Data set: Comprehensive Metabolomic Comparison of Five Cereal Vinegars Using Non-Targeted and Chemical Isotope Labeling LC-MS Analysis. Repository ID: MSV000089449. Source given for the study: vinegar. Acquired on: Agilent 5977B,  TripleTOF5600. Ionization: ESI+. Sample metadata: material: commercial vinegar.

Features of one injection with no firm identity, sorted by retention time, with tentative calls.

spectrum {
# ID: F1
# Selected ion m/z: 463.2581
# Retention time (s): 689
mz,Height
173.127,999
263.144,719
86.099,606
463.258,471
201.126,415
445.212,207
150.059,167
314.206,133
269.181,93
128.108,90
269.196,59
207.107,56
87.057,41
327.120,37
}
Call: Ion C20H39N4O6S+, likely [M+H]+ of C20H38N4O6S; structure open.

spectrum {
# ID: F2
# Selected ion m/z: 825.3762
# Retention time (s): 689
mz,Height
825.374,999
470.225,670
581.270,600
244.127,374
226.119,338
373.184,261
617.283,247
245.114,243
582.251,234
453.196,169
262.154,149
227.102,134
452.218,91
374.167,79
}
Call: No confident formula. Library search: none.

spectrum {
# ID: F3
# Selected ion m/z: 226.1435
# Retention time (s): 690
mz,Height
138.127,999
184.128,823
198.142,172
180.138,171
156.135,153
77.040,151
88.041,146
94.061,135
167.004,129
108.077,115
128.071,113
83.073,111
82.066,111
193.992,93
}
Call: Losses from the precursor: CH2O2 to 180.138. Fragments with one fitting formula: 82.066 C5H8N+. No confident formula. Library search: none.

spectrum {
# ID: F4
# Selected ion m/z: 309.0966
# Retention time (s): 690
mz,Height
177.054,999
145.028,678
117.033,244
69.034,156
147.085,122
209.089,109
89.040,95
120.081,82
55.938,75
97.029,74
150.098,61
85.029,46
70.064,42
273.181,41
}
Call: Fragments with one fitting formula: 120.081 C8H10N+, 69.034 C4H5O+. No confident formula. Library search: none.

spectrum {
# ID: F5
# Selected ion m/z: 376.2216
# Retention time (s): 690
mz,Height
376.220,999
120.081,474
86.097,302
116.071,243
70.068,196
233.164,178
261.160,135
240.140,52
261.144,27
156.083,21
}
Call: Fragments with one fitting formula: 120.081 C8H10N+, 116.071 C5H10NO2+, 86.097 C5H12N+. Commonly read as 120.081 (phenylalanine immonium), 86.097 (leucine or isoleucine immonium), though other structures fit. Ranked ion formulas (unconfirmed): C20H30N3O4+ 0.34. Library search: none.

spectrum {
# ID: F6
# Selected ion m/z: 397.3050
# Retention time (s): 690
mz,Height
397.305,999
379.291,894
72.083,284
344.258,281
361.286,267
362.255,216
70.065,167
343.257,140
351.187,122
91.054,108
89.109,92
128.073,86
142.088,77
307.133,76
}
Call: Tentative composition C22H41N2O4+.

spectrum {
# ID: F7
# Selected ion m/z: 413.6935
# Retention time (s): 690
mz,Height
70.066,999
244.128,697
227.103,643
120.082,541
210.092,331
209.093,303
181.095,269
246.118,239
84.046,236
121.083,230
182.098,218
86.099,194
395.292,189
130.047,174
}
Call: No confident formula. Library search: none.

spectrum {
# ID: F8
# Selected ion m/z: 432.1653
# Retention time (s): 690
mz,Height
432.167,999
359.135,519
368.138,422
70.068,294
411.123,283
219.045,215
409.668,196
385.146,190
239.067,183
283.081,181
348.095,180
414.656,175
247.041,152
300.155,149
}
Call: No confident formula. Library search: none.

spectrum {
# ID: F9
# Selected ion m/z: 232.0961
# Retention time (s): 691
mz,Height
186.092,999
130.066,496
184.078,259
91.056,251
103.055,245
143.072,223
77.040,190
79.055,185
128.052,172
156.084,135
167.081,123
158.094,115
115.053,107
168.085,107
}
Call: Tentative composition C13H14NO3+. The call may need more than this one scan.
Fragment ions: 77.040 C6H5+ | 79.055 C6H7+ | 103.055 C8H7+ | 130.066 C9H8N+ | 186.092 C12H12NO+ loss of CH2O2
Possible structures for C13H13NO3 [M+H]+ (probability): 2-(furan-2-ylamino)-3-phenylpropanoic acid, O=C(O)C(Cc1ccccc1)Nc1ccco1 0.08 | O=C(O)C(Cc1ccccc1)N1CC=CC1=O (in silico) 0.07 | none of these 0.85

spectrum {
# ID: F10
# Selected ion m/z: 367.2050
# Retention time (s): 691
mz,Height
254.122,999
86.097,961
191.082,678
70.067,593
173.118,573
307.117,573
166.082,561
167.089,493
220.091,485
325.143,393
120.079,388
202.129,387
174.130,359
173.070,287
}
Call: The ion is C18H28N3O5+. The selected precursor is its M+1 isotope peak.

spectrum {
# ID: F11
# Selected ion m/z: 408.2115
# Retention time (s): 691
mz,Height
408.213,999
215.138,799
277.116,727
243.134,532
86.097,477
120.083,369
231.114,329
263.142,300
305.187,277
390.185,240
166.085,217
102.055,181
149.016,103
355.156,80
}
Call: Tentatively Ile-Glu-Phe, CCC(C)C(N)C(=O)NC(CCC(=O)O)C(=O)NC(Cc1ccccc1)C(=O)O or a related isomer (C20H29N3O6, [M+H]+).
Fragment ions: 86.097 C5H12N+ | 102.055 C4H8NO2+ | 215.138 C10H19N2O3+ | 231.114 C13H15N2O2+ | 243.134 C11H19N2O4+ | 263.142 C17H17N3+• | 305.187 C17H25N2O3+ | 408.213 precursor
Possible structures for C20H29N3O6 [M+H]+ (probability): Ile-Glu-Phe, CCC(C)C(N)C(=O)NC(CCC(=O)O)C(=O)NC(Cc1ccccc1)C(=O)O 0.34 | Leu-Glu-Phe, CC(C)CC(N)C(=O)NC(CCC(=O)O)C(=O)NC(Cc1ccccc1)C(=O)O 0.09 | Glu-Ile-Phe, CCC(C)C(NC(=O)C(N)CCC(=O)O)C(=O)NC(Cc1ccccc1)C(=O)O 0.04 | none of these 0.53

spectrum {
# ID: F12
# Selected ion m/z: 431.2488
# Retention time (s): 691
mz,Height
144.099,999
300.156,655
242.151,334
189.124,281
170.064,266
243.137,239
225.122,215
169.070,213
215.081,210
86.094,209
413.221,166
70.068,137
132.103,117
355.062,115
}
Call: Tentative composition C19H35N4O7+.
Fragment ions: 169.070 C5H13O6+ | 189.124 C8H17N2O3+ | 215.081 C12H11N2O2+ | 225.122 C11H17N2O3+ | 242.151 C11H20N3O3+ | 243.137 C16H19O2+ | 300.156 C13H22N3O5+

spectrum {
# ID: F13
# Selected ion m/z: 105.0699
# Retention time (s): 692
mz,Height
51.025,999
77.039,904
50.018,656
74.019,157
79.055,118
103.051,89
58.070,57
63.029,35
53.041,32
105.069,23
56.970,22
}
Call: Tentative composition C8H9+. The call may need more than this one scan. Some main peaks are unassigned, so the spectrum may be mixed.

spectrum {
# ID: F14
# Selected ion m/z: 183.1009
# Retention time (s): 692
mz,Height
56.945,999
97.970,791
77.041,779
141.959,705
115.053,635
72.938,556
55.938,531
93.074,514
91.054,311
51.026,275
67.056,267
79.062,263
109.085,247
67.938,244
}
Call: Fragments with one fitting formula: 91.054 C7H7+. Commonly read as 91.054 (benzyl or tropylium), though other structures fit. No confident formula. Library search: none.

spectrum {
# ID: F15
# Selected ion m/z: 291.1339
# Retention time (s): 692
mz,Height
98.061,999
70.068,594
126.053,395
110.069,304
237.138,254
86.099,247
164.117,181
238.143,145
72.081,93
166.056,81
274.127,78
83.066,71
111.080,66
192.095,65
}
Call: Tentative composition C15H19N2O4+. Some main peaks are unassigned, so the spectrum may be mixed.

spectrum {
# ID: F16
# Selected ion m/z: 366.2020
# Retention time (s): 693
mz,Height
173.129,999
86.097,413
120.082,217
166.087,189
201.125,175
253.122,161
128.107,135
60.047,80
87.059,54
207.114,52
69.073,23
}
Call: Tentatively Ser-Leu-Phe, CC(C)CC(NC(=O)C(N)CO)C(=O)NC(Cc1ccccc1)C(=O)O or a related isomer (C18H27N3O5, [M+H]+).
Fragment ions: 86.097 C5H12N+ | 120.082 C8H10N+ | 128.107 C7H14NO+ | 166.087 C9H12NO2+ | 173.129 C8H17N2O2+ | 201.125 C9H17N2O3+ | 207.114 C11H15N2O2+ | 253.122 C17H17O2+
Possible structures for C18H27N3O5 [M+H]+ (probability): Ser-Leu-Phe, CC(C)CC(NC(=O)C(N)CO)C(=O)NC(Cc1ccccc1)C(=O)O 0.26 | Ser-Ile-Phe, CCC(C)C(NC(=O)C(N)CO)C(=O)NC(Cc1ccccc1)C(=O)O 0.07 | none of these 0.67

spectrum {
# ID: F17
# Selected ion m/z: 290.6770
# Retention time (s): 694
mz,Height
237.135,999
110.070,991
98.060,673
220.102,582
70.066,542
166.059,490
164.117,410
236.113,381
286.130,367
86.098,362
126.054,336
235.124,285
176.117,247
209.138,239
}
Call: Fragments with one fitting formula: 86.098 C5H12N+, 70.066 C4H8N+. Commonly read as 86.098 (leucine or isoleucine immonium), 70.066 (proline immonium), though other structures fit. No confident formula. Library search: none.

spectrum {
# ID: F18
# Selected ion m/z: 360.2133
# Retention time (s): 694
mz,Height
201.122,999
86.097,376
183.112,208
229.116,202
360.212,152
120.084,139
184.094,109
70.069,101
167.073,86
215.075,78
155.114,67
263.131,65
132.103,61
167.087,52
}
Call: Tentative composition C16H30N3O6+. This scan alone may not settle the call.

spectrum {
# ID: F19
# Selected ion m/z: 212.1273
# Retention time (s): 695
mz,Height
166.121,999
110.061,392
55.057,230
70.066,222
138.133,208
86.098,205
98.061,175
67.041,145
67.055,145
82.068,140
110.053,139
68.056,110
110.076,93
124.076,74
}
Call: Tentative composition C11H18NO3+. This scan alone may not settle the call.

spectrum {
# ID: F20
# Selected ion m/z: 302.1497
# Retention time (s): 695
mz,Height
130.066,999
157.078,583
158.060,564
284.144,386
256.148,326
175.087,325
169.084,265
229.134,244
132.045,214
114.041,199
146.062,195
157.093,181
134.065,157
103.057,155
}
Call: The ion is C16H20N3O3+. This scan alone may not settle the call.

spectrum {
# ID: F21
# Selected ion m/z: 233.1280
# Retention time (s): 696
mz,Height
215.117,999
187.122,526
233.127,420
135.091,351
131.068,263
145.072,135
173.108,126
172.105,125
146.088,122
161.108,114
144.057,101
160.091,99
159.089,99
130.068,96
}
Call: Tentative composition C13H17N2O2+. The call may need more than this one scan.
Fragment ions: 135.091 C8H11N2+ loss of C5H6O2 | 144.057 C10H8O+• | 161.108 C10H13N2+ loss of C3H4O2 | 173.108 C11H13N2+ loss of C2H4O2 | 215.117 C13H15N2O+ loss of H2O | 233.127 precursor
Possible structures for C13H16N2O2 [M+H]+ (probability): Cc1nc(C)c(Cc2ccc(CO)o2)nc1C (in silico) 0.09 | 1-(furan-2-yl)-2-(3,5,6-trimethylpyrazin-2-yl)ethanol, Cc1nc(C)c(CC(O)c2ccco2)nc1C 0.03 | none of these 0.88

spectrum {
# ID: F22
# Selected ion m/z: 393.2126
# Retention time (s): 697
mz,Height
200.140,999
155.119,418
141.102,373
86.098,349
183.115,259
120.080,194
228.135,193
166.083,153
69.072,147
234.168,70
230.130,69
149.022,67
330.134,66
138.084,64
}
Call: Tentatively Asn-Leu-Phe, CC(C)CC(NC(=O)C(N)CC(N)=O)C(=O)NC(Cc1ccccc1)C(=O)O or a related isomer (C19H28N4O5, [M+H]+). Class: Polypeptides.
Fragment ions: 120.080 C8H10N+ | 141.102 C7H13N2O+ | 155.119 C8H15N2O+ | 166.083 C4H12N3O4+ | 200.140 C9H18N3O2+ | 228.135 C10H18N3O3+ | 230.130 C13H16N3O+
Possible structures for C19H28N4O5 [M+H]+ (probability): Asn-Ile-Phe, CCC(C)C(NC(=O)C(N)CC(N)=O)C(=O)NC(Cc1ccccc1)C(=O)O 0.06 | Asn-Leu-Phe, CC(C)CC(NC(=O)C(N)CC(N)=O)C(=O)NC(Cc1ccccc1)C(=O)O 0.05 | none of these 0.89

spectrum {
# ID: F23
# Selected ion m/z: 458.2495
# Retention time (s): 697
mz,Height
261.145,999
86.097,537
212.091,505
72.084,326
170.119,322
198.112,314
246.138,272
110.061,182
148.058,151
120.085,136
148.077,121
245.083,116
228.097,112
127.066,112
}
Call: Fragments with one fitting formula: 110.061 C6H8NO+, 86.097 C5H12N+. Commonly read as 86.097 (leucine or isoleucine immonium), though other structures fit. No confident formula. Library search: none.

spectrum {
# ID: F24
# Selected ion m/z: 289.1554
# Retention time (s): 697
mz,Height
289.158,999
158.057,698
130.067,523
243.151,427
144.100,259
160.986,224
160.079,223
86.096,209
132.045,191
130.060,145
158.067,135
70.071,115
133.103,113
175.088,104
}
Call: Losses from the precursor: CH2O2 to 243.151. Fragments with one fitting formula: 86.096 C5H12N+. Commonly read as 86.096 (leucine or isoleucine immonium), though other structures fit. No confident formula. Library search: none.

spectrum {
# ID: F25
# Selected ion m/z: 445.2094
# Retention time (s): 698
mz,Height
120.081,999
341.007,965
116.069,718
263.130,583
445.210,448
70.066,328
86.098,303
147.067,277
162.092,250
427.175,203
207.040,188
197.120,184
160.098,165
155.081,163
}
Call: Tentative composition C22H29N4O6+. This scan alone may not settle the call.
Fragment ions: 70.066 C4H8N+ | 120.081 C8H10N+ | 147.067 C7H7N4+ | 160.098 C7H14NO3+ | 162.092 C10H12NO+ | 197.120 C14H15N+• | 207.040 C9H7N2O4+ | 427.175 C22H25N3O6+• | 445.210 precursor

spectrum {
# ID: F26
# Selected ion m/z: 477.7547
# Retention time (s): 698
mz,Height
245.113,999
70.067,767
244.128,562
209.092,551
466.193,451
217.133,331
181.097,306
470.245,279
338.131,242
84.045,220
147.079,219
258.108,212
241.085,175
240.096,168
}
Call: Fragments with one fitting formula: 84.045 C4H6NO+. Commonly read as 84.045 (glutamate or glutamine fragment), though other structures fit. No confident formula. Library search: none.

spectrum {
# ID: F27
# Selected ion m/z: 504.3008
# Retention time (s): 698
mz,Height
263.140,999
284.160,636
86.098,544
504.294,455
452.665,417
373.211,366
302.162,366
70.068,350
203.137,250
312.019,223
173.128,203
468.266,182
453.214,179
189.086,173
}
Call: No confident formula. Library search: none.

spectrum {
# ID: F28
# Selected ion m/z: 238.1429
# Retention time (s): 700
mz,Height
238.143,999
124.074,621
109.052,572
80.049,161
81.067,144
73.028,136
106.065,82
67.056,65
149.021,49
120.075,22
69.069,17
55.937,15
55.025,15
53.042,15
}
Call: Fragments with one fitting formula: 106.065 C7H8N+, 80.049 C5H6N+, 73.028 C3H5O2+. No confident formula. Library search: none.

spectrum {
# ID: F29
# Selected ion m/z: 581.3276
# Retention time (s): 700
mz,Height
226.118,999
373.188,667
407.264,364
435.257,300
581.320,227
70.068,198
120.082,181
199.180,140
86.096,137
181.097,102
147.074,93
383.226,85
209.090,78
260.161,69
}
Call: Fragments with one fitting formula: 120.082 C8H10N+, 86.096 C5H12N+. Commonly read as 120.082 (phenylalanine immonium), though other structures fit. No confident formula. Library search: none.
